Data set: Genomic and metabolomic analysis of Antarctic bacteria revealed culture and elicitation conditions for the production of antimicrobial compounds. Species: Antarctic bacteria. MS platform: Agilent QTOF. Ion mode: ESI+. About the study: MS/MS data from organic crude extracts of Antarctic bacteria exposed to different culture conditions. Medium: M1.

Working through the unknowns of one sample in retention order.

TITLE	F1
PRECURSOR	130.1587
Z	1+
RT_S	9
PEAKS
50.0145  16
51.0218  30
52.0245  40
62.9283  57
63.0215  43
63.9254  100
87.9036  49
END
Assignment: Best ion formula, uncertain: C8H20N+. Much of the strong signal is not assigned to this ion.

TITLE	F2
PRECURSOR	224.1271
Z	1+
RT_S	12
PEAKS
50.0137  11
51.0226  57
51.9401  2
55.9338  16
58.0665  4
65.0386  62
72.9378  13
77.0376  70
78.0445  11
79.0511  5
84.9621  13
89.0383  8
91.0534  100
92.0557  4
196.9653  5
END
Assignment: Ion formula C12H18NO3+; adduct and structure open. A better scan would help confirm this.
Peaks: 51.0226 = C4H3+ | 58.0665 = C3H8N+ | 65.0386 = C5H5+ | 77.0376 = C6H5+ | 89.0383 = C7H5+ | 91.0534 = C7H7+

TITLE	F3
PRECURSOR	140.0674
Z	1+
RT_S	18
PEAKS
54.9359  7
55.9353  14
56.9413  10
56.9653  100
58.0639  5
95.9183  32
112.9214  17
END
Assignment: Ion formula C5H11NNaO2+; adduct and structure open. Another ion of the same compound would help confirm this. Much of the strong signal is not assigned to this ion.

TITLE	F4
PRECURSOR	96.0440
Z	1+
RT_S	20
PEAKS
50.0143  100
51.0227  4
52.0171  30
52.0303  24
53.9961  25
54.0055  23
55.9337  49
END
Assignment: C5H6NO+; most likely C5H5NO as [M+H]+. No structure assigned.
Peaks: 53.9961 = C2NO+ (loss of C3H6)
Candidates for C5H5NO [M+H]+, with the chance of each: 2-Pyridone, O=c1cccc[nH]1 (43%) | pyran-4-imine, N=c1ccocc1 (17%) | 3-hydroxypyridine, Oc1cccnc1 (7%) | 4-Pyridinol, O=c1cc[nH]cc1 (7%) | something else (26%)

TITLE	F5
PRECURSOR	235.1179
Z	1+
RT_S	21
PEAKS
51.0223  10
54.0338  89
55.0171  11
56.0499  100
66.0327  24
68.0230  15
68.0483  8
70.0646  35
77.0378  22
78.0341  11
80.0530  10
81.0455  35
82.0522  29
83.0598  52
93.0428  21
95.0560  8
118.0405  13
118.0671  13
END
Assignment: Tentatively Cyclo(his-pro), O=C1C(Cc2cnc[nH]2)N=C(O)C2CCCN12 or a related isomer (C11H14N4O2, [M+H]+). Likely class: Carboxylic acids and derivatives.
Peaks: 51.0223 = C4H3+ | 54.0338 = C3H4N+ | 55.0171 = C3H3O+ | 56.0499 = C3H6N+ | 66.0327 = C4H4N+ | 68.0483 = C4H6N+ | 70.0646 = C4H8N+ | 77.0378 = C6H5+ | 78.0341 = C5H4N+ | 81.0455 = C4H5N2+ | 83.0598 = C4H7N2+ | 93.0428 = C5H5N2+ | 118.0405 = C6H4N3+
Candidates for C11H14N4O2 [M+H]+, with the chance of each: Cyclo(his-pro), O=C1C(Cc2cnc[nH]2)N=C(O)C2CCCN12 (34%) | something else (66%)

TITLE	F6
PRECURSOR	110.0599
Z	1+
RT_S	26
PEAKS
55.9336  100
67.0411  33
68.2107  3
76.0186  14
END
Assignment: C6H8NO+; most likely C6H7NO as [M+H]+. No structure assigned. Much of the strong signal is not assigned to this ion.

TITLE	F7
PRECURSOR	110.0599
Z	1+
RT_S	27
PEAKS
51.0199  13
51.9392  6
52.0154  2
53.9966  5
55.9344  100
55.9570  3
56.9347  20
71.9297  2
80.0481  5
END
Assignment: Ion formula C6H8NO+; adduct and structure open. A better scan would help confirm this. Much of the strong signal is not assigned to this ion.

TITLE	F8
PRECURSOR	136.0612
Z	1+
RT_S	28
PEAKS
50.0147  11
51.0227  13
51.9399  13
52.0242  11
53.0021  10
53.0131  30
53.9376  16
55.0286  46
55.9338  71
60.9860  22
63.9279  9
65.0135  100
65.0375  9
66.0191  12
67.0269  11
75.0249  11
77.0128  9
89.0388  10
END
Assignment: Ion formula C5H6N5+; adduct and structure open. A better scan would help confirm this.
Peaks: 53.0131 = C2HN2+ (loss of C3H5N3) | 55.0286 = C2H3N2+ (loss of C3H3N3) | 65.0135 = C3HN2+ (loss of C2H5N3) | 77.0128 = C4HN2+ (loss of CH5N3)

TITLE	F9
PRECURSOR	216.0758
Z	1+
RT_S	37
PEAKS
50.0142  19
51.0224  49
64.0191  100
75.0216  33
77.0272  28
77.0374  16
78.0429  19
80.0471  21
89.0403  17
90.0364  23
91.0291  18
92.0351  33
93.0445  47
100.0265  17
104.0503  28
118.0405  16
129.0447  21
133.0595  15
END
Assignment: Best ion formula, uncertain: C11H10N3O2+.
Peaks: 51.0224 = C4H3+ | 64.0191 = C4H2N+ | 77.0374 = C6H5+ | 91.0291 = C5H3N2+ | 93.0445 = C5H5N2+ | 104.0503 = C7H6N+ | 118.0405 = C6H4N3+ (loss of C5H6O2) | 129.0447 = C8H5N2+ (loss of C3H5NO2)
Candidates for C11H9N3O2 [M+H]+, with the chance of each: Pirquinozol, O=c1[nH]c2ccccc2c2cc(CO)nn12 (10%) | N-[(E)-furan-2-ylmethylideneamino]pyridine-4-carboxamide, O=C(NN=Cc1ccco1)c1ccncc1 (5%) | something else (85%)

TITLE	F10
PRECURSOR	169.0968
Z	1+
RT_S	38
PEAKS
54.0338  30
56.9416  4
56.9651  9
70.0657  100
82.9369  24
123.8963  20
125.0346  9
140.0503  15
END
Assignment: Best ion formula, uncertain: C8H13N2O2+.
Peaks: 54.0338 = C3H4N+ | 70.0657 = C4H8N+ (loss of C4H5NO2) | 125.0346 = C5H5N2O2+ (loss of C3H8)

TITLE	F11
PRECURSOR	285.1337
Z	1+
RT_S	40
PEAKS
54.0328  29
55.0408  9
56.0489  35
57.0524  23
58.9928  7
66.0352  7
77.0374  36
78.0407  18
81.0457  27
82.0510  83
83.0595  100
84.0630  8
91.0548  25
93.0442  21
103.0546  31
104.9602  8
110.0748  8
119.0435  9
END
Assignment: Tentative formulas, best first: C15H17N4O2+ 0.52. The first would be C15H16N4O2 as [M+H]+. Under C15H17N4O2+: main product ions: 103.0546 C8H7+, 93.0442 C5H5N2+, 91.0548 C7H7+, 83.0595 C4H7N2+, 81.0457 C4H5N2+, 77.0374 C6H5+, 66.0352 C4H4N+, 56.0489 C3H6N+, 54.0328 C3H4N+.

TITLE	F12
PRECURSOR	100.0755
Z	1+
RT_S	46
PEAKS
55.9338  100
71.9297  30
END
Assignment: Ion formula C5H10NO+; adduct and structure open. Much of the strong signal is not assigned to this ion.

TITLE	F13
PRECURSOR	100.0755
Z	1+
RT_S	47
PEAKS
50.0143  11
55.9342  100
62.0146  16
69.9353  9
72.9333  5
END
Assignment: Best ion formula, uncertain: C5H10NO+. Much of the strong signal is not assigned to this ion.

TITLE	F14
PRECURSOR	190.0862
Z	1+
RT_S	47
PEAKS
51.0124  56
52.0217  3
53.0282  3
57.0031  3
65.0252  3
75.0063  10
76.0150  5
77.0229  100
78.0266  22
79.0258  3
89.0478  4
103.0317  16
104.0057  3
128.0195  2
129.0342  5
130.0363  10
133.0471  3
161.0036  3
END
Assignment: Ion formula C11H12NO2+; adduct and structure open. A better scan would help confirm this. Much of the strong signal is not assigned to this ion.

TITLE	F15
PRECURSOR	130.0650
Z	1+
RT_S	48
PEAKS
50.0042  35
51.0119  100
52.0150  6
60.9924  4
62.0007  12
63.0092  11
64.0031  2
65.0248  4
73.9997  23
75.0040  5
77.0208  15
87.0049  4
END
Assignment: Best ion formula, uncertain: C9H8N+. Much of the strong signal is not assigned to this ion.

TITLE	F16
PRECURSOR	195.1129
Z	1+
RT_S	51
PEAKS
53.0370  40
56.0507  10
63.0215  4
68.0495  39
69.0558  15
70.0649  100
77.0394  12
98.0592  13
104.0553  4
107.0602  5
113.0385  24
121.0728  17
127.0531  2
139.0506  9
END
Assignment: Likely O=C1C2CCCN2C(=O)C2CCCN12 or a close isomer (C10H14N2O2, [M+H]+).
Peaks: 53.0370 = C4H5+ | 56.0507 = C3H6N+ | 63.0215 = C5H3+ | 68.0495 = C4H6N+ | 70.0649 = C4H8N+ | 77.0394 = C6H5+ | 98.0592 = C5H8NO+ (loss of C5H7NO) | 107.0602 = C6H7N2+ (loss of C4H8O2) | 113.0385 = C9H5+ (loss of CH10N2O2) | 139.0506 = C6H7N2O2+ (loss of C4H8)
Candidates for C10H14N2O2 [M+H]+, with the chance of each: O=C1C2CCCN2C(=O)C2CCCN12 (71%) | C=CCC1NC(=O)C2CCCN2C1=O (5%) | something else (24%)

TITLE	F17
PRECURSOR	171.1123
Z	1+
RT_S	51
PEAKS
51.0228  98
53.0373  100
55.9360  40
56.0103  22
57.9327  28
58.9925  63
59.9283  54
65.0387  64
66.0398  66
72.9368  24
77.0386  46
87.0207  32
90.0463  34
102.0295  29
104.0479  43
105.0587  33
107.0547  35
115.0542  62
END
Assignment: Best ion formula, uncertain: C8H15N2O2+. A better scan would help confirm this. Much of the strong signal is not assigned to this ion.

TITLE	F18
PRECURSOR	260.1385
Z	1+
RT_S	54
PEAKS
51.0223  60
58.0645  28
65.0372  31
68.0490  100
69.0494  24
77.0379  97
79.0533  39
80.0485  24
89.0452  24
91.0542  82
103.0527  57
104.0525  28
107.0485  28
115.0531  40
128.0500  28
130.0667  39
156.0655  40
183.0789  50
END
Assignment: Low-mass fragments fit 91.0542 C7H7+, 58.0645 C3H8N+. Tentative formulas, best first: C12H23NO3P+ 0.10.

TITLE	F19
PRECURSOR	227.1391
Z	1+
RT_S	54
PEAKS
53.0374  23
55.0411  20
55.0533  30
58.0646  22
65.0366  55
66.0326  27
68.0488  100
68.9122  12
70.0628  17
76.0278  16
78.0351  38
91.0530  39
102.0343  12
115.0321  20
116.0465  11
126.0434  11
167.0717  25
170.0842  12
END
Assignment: C11H19N2O3+; most likely C11H18N2O3 as [M+H]+. No structure assigned. A better scan would help confirm this.
Peaks: 53.0374 = C4H5+ | 55.0533 = C4H7+ | 58.0646 = C3H8N+ | 66.0326 = C4H4N+ | 68.0488 = C4H6N+ | 78.0351 = C5H4N+ | 91.0530 = C7H7+ | 102.0343 = C7H4N+

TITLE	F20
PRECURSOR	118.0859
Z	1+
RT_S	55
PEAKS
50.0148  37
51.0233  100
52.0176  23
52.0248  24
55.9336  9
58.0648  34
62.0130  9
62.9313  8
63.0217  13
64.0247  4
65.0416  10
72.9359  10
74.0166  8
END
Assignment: Best ion formula, uncertain: C5H12NO2+.
Peaks: 51.0233 = C4H3+ (loss of CH9NO2) | 52.0176 = C3H2N+ (loss of C2H10O2) | 58.0648 = C3H8N+ (loss of C2H4O2)

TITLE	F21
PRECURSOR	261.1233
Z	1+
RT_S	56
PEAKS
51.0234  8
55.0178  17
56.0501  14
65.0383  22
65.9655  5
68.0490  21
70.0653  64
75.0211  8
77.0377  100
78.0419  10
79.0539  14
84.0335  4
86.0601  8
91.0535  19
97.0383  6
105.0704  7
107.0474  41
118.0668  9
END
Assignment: Tentatively cyclo(tyrosyl-prolyl), O=C1NC(Cc2ccc(O)cc2)C(=O)N2CCCC12 or a related isomer (C14H16N2O3, [M+H]+). Likely class: Carboxylic acids and derivatives.
Peaks: 51.0234 = C4H3+ | 55.0178 = C3H3O+ | 56.0501 = C3H6N+ | 65.0383 = C5H5+ | 68.0490 = C4H6N+ | 70.0653 = C4H8N+ | 77.0377 = C6H5+ | 79.0539 = C6H7+ | 86.0601 = C4H8NO+ | 91.0535 = C7H7+ | 97.0383 = C4H5N2O+ | 105.0704 = C8H9+ | 107.0474 = C7H7O+
Candidates for C14H16N2O3 [M+H]+, with the chance of each: cyclo(tyrosyl-prolyl), O=C1NC(Cc2ccc(O)cc2)C(=O)N2CCCC12 (63%) | O=C1C2CCCN2C(=O)C(Cc2ccccc2)N1O (in silico) (3%) | something else (34%)

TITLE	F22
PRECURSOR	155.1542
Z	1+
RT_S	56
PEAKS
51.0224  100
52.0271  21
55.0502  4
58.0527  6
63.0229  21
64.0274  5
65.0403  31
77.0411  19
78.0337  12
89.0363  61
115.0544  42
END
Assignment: Ion formula C9H19N2+; adduct and structure open. A better scan would help confirm this. Much of the strong signal is not assigned to this ion.

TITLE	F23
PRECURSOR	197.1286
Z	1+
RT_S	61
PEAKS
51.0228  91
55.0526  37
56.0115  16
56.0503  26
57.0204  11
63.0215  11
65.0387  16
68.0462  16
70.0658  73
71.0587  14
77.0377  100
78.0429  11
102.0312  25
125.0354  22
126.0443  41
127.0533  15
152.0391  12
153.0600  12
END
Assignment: C10H17N2O2+; most likely C10H16N2O2 as [M+H]+. No structure assigned. A better scan would help confirm this.
Peaks: 51.0228 = C4H3+ | 55.0526 = C4H7+ | 56.0115 = C2H2NO+ | 56.0503 = C3H6N+ | 63.0215 = C5H3+ | 65.0387 = C5H5+ | 70.0658 = C4H8N+ | 71.0587 = C3H7N2+ | 77.0377 = C6H5+ | 125.0354 = C5H5N2O2+ (loss of C5H12)

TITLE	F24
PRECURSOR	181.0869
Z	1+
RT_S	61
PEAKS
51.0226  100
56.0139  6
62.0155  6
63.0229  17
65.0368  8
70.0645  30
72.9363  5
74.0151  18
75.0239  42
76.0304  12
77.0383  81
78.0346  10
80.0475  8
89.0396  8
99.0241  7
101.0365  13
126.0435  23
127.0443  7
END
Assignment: Low-mass fragments fit 63.0229 C5H3+.

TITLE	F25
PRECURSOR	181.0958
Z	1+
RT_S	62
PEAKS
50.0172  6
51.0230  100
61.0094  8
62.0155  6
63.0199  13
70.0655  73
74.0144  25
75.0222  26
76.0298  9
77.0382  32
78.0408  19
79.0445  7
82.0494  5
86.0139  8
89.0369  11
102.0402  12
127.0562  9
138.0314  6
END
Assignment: Best ion formula, uncertain: C9H13N2O2+. A better scan would help confirm this.
Peaks: 51.0230 = C4H3+ | 70.0655 = C4H8N+ | 77.0382 = C6H5+ | 89.0369 = C7H5+ (loss of C2H8N2O2)
